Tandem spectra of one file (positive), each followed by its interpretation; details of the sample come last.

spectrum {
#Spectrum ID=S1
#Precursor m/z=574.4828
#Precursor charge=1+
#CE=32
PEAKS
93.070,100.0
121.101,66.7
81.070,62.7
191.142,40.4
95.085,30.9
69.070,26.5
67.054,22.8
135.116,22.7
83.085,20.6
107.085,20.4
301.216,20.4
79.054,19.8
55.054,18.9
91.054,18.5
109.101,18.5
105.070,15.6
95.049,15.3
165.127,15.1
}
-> Tentative composition C36H64NO4+. (p = 0.54). Observed at 534 s.
Annotated peaks: 301.216 = C20H29O2+; 191.142 = C13H19O+; 165.127 = C11H17O+; 135.116 = C10H15+; 109.101 = C8H13+; 107.085 = C8H11+; 105.070 = C8H9+; 95.085 = C7H11+; 95.049 = C6H7O+; 93.070 = C7H9+; 91.054 = C7H7+; 83.085 = C6H11+; 81.070 = C6H9+; 79.054 = C6H7+; 69.070 = C5H9+; 67.054 = C5H7+; 55.054 = C4H7+

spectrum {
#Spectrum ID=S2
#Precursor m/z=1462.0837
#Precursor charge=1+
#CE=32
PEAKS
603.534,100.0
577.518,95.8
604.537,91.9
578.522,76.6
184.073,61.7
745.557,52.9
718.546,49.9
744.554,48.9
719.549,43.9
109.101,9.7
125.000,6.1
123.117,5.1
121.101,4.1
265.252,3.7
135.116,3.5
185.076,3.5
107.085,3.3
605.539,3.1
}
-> The ion is C78H156N2NaO16P2+. Another ion of the same compound would help confirm this. Much of the strong signal is not assigned to this ion. Observed at 531 s.

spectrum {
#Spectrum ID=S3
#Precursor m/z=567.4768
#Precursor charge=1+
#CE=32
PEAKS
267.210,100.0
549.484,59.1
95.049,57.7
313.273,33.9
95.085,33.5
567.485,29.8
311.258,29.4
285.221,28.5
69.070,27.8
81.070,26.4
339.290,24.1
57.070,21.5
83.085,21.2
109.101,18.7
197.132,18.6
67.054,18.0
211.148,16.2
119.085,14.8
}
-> By mass alone: 119.085 C9H11+, 109.101 C8H13+, 95.085 C7H11+, 83.085 C6H11+, 81.070 C6H9+, 69.070 C5H9+, 67.054 C5H7+, 57.070 C4H9+. Observed at 534 s.

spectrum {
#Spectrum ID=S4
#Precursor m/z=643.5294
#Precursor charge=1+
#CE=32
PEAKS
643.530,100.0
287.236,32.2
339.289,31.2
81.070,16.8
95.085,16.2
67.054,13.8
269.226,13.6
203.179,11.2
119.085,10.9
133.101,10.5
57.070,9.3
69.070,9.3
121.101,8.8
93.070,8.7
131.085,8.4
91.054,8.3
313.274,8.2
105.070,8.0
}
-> Tentative composition C41H71O5+. Observed at 533 s.
Annotated peaks: 643.530 = precursor; 339.289 = C21H39O3+; 313.274 = C19H37O3+; 287.236 = C20H31O+; 269.226 = C20H29+; 203.179 = C15H23+; 133.101 = C10H13+; 131.085 = C10H11+; 119.085 = C9H11+; 105.070 = C8H9+; 95.085 = C7H11+; 93.070 = C7H9+; 91.054 = C7H7+; 81.070 = C6H9+; 69.070 = C5H9+; 67.054 = C5H7+; 57.070 = C4H9+

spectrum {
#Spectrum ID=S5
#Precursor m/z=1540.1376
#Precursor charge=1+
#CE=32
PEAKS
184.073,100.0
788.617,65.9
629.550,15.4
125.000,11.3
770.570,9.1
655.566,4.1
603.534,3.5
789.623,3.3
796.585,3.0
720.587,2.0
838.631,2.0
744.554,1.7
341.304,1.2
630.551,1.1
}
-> Likely the lipid PE 38:3 (C43H80NO8P, [2M+H]+). Another ion of the same compound would help confirm this. (p = 0.89). Observed at 535 s.
Annotated peaks: 184.073 = C5H15NO4P+; 125.000 = C2H6O4P+

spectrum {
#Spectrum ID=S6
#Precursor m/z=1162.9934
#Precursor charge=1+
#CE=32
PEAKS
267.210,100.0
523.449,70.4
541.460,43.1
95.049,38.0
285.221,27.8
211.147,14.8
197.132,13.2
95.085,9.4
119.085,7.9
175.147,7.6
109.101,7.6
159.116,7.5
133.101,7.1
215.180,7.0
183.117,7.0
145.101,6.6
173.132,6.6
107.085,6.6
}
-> By mass alone: 173.132 C13H17+, 159.116 C12H15+, 145.101 C11H13+, 133.101 C10H13+, 119.085 C9H11+, 109.101 C8H13+, 107.085 C8H11+, 95.085 C7H11+. Observed at 535 s.

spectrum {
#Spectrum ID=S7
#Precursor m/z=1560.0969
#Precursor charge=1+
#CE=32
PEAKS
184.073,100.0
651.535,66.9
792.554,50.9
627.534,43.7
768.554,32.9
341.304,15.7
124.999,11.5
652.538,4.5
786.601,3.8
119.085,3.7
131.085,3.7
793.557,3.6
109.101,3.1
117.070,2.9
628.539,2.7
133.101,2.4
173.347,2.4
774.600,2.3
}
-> Tentative composition C88H157N2O16P2+. Another ion of the same compound would help confirm this. Much of the strong signal is not assigned to this ion. Observed at 527 s.

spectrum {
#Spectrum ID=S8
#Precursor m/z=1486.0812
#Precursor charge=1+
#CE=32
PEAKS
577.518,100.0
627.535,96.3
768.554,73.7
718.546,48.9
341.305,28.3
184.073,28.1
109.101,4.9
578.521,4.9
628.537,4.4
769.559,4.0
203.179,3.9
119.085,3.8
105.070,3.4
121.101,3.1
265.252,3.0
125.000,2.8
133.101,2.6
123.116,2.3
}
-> The ion is C80H156N2NaO16P2+. Another ion of the same compound would help confirm this. Much of the strong signal is not assigned to this ion. Observed at 531 s.

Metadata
Source: Mus musculus
Acquired on: Thermo Q Exactive HF hybrid Orbitrap
Run details: material: liver; medium: standard chow diet
Dataset: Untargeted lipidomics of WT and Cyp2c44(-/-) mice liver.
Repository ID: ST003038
